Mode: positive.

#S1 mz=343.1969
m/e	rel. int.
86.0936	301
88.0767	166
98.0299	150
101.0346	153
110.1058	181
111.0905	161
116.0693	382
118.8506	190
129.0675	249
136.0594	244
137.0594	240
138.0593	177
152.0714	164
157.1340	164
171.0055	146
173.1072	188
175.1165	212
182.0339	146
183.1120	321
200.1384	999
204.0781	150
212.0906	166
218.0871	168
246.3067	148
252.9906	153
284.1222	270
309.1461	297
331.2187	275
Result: Mass differences fit C3H9N to 284.1222. By mass alone: 152.0714 C8H10NO2+, 116.0693 C5H10NO2+, 88.0767 C4H10NO+. Eluted at 78 s.

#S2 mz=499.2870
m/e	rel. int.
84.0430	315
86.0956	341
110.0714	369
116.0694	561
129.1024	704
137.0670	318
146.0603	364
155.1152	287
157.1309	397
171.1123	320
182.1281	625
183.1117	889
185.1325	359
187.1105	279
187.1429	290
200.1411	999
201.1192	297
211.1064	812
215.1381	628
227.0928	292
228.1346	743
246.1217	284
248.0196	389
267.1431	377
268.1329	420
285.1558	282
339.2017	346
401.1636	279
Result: By mass alone: 116.0694 C5H10NO2+, 86.0956 C5H12N+. Possible markers: 86.0956 (leucine or isoleucine immonium). Eluted at 162 s.

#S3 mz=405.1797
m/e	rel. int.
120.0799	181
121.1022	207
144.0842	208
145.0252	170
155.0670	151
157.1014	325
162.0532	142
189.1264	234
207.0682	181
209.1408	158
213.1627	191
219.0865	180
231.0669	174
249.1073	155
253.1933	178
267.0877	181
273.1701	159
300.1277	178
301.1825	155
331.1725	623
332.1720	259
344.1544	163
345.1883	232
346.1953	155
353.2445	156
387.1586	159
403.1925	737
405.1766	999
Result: By mass alone: 157.1014 C12H13+, 121.1022 C9H13+. Eluted at 241 s.

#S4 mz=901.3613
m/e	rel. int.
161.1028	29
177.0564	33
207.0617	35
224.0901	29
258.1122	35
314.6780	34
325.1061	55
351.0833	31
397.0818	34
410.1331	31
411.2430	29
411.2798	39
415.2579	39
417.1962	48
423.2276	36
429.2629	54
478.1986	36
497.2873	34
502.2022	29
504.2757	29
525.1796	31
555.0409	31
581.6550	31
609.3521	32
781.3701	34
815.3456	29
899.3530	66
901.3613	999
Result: Tentative composition C48H54N4NaO12+. This ion alone may not settle the call. Eluted at 271 s.
Assigned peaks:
m/z 161.1028 C5H13N4O2+
m/z 258.1122 C15H16NO3+
m/z 901.3613 C48H54N4NaO12+ (precursor)

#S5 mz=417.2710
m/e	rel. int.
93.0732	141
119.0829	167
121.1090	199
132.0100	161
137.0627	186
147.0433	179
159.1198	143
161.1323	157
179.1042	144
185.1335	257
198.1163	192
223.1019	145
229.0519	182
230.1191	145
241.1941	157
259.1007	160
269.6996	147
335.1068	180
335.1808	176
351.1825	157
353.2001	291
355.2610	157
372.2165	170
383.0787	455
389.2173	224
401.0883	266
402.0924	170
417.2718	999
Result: By mass alone: 161.1323 C12H17+. Eluted at 289 s.

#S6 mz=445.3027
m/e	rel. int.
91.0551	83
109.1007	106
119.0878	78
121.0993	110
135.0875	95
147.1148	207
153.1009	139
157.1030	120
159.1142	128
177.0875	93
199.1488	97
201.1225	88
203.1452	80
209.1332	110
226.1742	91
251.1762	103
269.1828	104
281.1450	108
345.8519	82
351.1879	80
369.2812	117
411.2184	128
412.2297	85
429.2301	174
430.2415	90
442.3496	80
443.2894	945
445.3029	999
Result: By mass alone: 109.1007 C8H13+, 91.0551 C7H7+. Eluted at 342 s.

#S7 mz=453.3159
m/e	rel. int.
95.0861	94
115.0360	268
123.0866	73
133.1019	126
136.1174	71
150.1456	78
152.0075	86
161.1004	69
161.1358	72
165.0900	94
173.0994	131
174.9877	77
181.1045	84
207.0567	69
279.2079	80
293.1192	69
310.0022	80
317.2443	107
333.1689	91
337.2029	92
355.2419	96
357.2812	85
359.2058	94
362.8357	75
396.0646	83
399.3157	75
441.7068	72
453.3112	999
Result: By mass alone: 133.1019 C10H13+, 95.0861 C7H11+. Eluted at 412 s.

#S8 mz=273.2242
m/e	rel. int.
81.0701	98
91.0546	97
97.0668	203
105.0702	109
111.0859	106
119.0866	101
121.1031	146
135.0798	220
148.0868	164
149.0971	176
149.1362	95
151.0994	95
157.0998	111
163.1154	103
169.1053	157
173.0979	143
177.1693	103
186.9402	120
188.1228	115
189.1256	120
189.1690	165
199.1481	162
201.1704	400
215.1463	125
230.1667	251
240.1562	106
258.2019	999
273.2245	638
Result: By mass alone: 149.0971 C10H13O+, 119.0866 C9H11+. Eluted at 479 s.

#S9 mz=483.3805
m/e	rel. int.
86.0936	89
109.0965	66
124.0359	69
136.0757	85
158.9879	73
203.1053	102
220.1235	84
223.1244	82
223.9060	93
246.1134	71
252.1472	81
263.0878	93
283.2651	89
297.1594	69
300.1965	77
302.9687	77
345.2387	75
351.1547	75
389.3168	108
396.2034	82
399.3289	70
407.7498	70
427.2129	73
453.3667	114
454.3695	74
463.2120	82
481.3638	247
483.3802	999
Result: Mass differences fit CH2O to 453.3667. Tentative formulas, best first: C27H51N2O5+ (score 0.11, explains 53%). Eluted at 489 s.

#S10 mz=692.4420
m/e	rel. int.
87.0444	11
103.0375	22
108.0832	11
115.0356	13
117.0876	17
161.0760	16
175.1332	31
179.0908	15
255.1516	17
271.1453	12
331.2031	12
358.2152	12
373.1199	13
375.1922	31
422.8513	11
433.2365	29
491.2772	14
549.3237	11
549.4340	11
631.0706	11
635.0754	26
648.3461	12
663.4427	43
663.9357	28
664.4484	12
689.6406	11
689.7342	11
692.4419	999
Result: By mass alone: 103.0375 C4H7O3+, 87.0444 C4H7O2+. Eluted at 500 s.

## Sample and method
Sample origin: Mus musculus
Acquired on: maXis
Material: feces
Treatment: pHMO in drinking water
Method: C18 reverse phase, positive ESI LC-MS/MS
Treatment stage: Post-treatment
Time: day after treatment: d15
Keywords: Metabolomics
